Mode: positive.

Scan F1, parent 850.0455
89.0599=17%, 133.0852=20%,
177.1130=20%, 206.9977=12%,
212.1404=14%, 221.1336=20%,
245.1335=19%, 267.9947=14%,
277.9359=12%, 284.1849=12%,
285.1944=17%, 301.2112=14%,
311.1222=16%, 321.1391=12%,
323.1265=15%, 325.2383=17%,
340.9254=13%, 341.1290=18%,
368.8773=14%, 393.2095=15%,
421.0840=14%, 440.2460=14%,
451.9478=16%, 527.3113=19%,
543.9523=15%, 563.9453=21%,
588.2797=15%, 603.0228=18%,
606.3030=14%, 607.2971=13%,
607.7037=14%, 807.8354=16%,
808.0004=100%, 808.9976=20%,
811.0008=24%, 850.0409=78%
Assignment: Mass differences fit C3H6 to 808.0004. By mass alone: 89.0599 C4H9O2+. Elutes at 315 s.

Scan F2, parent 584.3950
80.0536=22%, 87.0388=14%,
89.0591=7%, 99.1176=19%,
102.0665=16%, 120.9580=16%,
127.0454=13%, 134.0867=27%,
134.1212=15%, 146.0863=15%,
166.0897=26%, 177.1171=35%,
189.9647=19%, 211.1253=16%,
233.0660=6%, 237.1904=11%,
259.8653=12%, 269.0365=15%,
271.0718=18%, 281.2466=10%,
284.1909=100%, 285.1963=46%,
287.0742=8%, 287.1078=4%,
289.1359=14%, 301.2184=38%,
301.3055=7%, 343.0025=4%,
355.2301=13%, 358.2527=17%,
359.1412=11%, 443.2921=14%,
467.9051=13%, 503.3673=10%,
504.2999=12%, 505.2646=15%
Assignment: By mass alone: 99.1176 C7H15+, 89.0591 C4H9O2+. Elutes at 317 s.

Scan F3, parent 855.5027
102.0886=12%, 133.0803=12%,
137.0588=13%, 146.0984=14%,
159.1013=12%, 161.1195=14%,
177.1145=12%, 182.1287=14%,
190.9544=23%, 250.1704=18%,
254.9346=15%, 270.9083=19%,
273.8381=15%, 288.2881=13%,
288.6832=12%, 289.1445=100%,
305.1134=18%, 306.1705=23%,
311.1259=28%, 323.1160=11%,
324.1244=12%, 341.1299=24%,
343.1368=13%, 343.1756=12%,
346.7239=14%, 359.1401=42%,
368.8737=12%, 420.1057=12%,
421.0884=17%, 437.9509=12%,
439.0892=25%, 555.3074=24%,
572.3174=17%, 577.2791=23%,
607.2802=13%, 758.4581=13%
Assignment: Unknown. Elutes at 313 s.

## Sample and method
Organism listed for the study: Homo sapiens
Acquired on: maXis
Run details: material: personal beauty product; method: UPLC-Q-TOF maXis positive mode
Title: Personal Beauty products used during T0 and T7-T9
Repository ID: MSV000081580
